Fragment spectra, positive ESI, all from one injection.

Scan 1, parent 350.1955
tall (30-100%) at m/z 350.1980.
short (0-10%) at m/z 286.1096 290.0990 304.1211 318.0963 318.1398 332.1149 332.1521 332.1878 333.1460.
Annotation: No formula scored well. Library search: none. Eluted at 3.3 min.

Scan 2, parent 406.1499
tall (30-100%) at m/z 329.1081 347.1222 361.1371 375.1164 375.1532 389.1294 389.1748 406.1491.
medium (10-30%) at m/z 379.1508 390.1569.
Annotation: No formula scored well. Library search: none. Eluted at 3.4 min.

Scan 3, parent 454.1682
tall (30-100%) at m/z 358.1286 362.1230 [C19H16N5O3+ (C4H6F2 lost)] 376.0995 [C20H12F2N5O+ (C3H10O2 lost)] 376.1385 [C20H18N5O3+ (C3H4F2 lost)] 391.1362 [C22H17F2N4O+ (CH5NO2 lost)] 394.1503 404.1360 408.1704 422.1419 [C22H18F2N5O2+ (CH4O lost)] 436.1581.
Annotation: Ion C23H22F2N5O3+, likely [M+H]+ of C23H21F2N5O3; structure open. Estimated probability 0.74. Eluted at 3.6 min.
Ranked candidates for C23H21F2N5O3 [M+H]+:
COC1(c2cc(C#N)cc(-c3cn(C4CC4(F)F)c4cnc(NC(C)=O)cc34)n2)CCOC1: 0.38
none of these: 0.62

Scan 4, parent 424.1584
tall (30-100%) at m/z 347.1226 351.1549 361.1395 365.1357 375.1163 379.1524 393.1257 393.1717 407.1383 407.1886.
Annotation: No formula scored well. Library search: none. Eluted at 3.6 min.

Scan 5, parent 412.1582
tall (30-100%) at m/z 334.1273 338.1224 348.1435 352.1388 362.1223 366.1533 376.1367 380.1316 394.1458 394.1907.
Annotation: Precursor loses H2O to 394.1458, CH4O to 380.1316, 2 H2O to 376.1367. No formula scored well. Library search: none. Eluted at 3.7 min.

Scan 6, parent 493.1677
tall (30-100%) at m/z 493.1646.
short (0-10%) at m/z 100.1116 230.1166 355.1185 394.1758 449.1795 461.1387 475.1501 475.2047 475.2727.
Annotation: Small ions: 100.1116 C6H14N+. No formula scored well. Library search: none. Eluted at 5.2 min.

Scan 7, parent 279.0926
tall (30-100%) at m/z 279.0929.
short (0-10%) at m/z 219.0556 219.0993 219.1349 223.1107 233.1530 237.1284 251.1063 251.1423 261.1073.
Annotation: Tentative composition C18H16OP+. The call may need more than this one scan. Eluted at 7.5 min.

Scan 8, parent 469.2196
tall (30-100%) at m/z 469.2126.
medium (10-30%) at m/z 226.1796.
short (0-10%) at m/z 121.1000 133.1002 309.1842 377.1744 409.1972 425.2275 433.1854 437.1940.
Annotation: Precursor loses CO2 to 425.2275, C2H4O2 to 409.1972. Small ions: 133.1002 C10H13+, 121.1000 C9H13+. No formula scored well. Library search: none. Eluted at 9.1 min.

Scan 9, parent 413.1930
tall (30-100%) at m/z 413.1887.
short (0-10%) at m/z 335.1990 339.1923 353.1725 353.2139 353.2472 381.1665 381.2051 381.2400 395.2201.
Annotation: Precursor loses CH4O to 381.1665, C2H2O3 to 339.1923. No formula scored well. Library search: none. Eluted at 9.3 min.

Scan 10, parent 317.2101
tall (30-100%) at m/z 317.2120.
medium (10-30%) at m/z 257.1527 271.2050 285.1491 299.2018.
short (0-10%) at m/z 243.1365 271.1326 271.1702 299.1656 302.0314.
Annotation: Precursor loses CH2O2 to 271.2050. No formula scored well. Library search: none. Eluted at 9.3 min.

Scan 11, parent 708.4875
tall (30-100%) at m/z 89.0592 [C4H9O2+] 133.0854 [C6H13O3+] 233.1892 [C16H25O+] 277.2151 [C18H29O2+].
medium (10-30%) at m/z 57.0695 [C4H9+] 87.0435 [C4H7O2+] 121.0642 [C8H9O+] 147.0799 [C10H11O+] 165.0903 [C10H13O2+] 177.1117 [C8H17O4+].
Annotation: Tentatively Octoxynol-11, CC(C)(C)CC(C)(C)c1ccc(OCCOCCOCCOCCOCCOCCOCCOCCOCCOCCOCCO)cc1 (C36H66O12, [M+NH4]+). Estimated probability 0.57. Eluted at 9.5 min.
Ranked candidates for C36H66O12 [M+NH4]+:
Octoxynol-11, CC(C)(C)CC(C)(C)c1ccc(OCCOCCOCCOCCOCCOCCOCCOCCOCCOCCOCCO)cc1: 0.57
CCCCCCCCc1ccc(OCCOCCOCCOCCOCCOCCOCCOCCOCCOCCOCCO)cc1: 0.08
none of these: 0.35

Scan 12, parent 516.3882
tall (30-100%) at m/z 277.2151 [C18H29O2+].
medium (10-30%) at m/z 87.0435 [C4H7O2+] 89.0591 133.0853 165.0903 [C10H13O2+] 205.1217 [C13H17O2+] 233.1890 [C16H25O+].
short (0-10%) at m/z 147.0797 [C10H11O+] 161.0955 [C11H13O+] 225.1480 [C13H21O3+].
Annotation: Ion C28H54NO7+, likely [M+NH4]+ of C28H50O7; structure open. Estimated probability 0.87. Eluted at 10.1 min.
Ranked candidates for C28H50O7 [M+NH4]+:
CCOCCOCCOCCOCCOCCOCCOc1ccc(C(C)(C)CC(C)(C)C)cc1 (in silico): 0.07
CCCCCCCCCCc1ccc(OCCOCCOCCOCCOCCOCCO)cc1: 0.04
none of these: 0.89

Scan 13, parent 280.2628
tall (30-100%) at m/z 245.2255 [C18H29+ (H2O + NH3 lost)] 263.2360 [C18H31O+ (NH3 lost)] 280.2625 [C18H34NO+ precursor].
medium (10-30%) at m/z 81.0694 [C6H9+] 95.0850 [C7H11+] 109.1006 [C8H13+] 123.1163 [C9H15+] 149.1319 [C11H17+] 151.1475 [C11H19+] 165.1631 [C12H21+].
Annotation: Tentatively the lipid FA 18:2 amide (C18H33NO, [M+H]+). Estimated probability 0.68. Eluted at 10.3 min.

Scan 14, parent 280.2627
tall (30-100%) at m/z 245.2254 [C18H29+ (H2O + NH3 lost)] 263.2359 [C18H31O+ (NH3 lost)] 280.2624 [C18H34NO+ precursor].
medium (10-30%) at m/z 81.0694 [C6H9+] 95.0849 [C7H11+] 109.1006 [C8H13+] 123.1162 [C9H15+] 149.1320 [C11H17+] 161.1318 165.1631 [C12H21+].
Annotation: Tentatively the lipid FA 18:2 amide (C18H33NO, [M+H]+). Estimated probability 0.65. Eluted at 10.8 min.

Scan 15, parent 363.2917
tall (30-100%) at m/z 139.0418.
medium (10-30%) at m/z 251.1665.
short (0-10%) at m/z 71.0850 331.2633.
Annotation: Tentative formulas, best first: C20H43O3S+, score 0.34. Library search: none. Eluted at 10.8 min.

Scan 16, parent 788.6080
tall (30-100%) at m/z 89.0592 [C4H9O2+] 133.0854 [C6H13O3+].
medium (10-30%) at m/z 71.0851 [C5H11+] 85.1007 [C6H13+] 87.0438 [C4H7O2+] 177.1113 [C8H17O4+].
short (0-10%) at m/z 73.0642 [C4H9O+] 107.0695 [C4H11O3+] 117.0907 [C6H13O2+] 130.0860.
Annotation: [M+NH4]+ of C40H82O13; a weak lead is CCCCCCCCCCCCCCCCOCCOCCOCCOCCOCCOCCOCCOCCOCCOCCOCCOCCO or something close to it. Estimated probability 0.52. Eluted at 11.3 min.
Ranked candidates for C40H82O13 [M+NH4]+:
CCCCCCCCCCCCCCCCOCCOCCOCCOCCOCCOCCOCCOCCOCCOCCOCCOCCO: 0.38
CCCCCCCCC(CCCCCC)COCCOCCOCCOCCOCCOCCOCCOCCOCCOCCOCCOCCO: 0.05
CCCCCCCCCCCCC(CC)COCCOCCOCCOCCOCCOCCOCCOCCOCCOCCOCCOCCO: 0.04
none of these: 0.53

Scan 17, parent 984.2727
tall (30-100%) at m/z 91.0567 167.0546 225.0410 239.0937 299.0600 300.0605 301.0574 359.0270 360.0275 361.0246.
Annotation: No formula scored well. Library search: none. Eluted at 11.8 min.

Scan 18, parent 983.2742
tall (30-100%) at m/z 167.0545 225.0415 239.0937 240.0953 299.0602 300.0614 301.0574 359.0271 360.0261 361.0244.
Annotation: Likely siloxane background ion. Estimated probability 0.95. Eluted at 13.1 min.

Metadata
Source given for the study: environmental samples
Instrument: Q Exactive
Setting: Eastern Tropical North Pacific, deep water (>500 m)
Material: deep seawater dissolved organic matter
Dataset: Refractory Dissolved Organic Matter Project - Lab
Tags: dissolved organic matter
MassIVE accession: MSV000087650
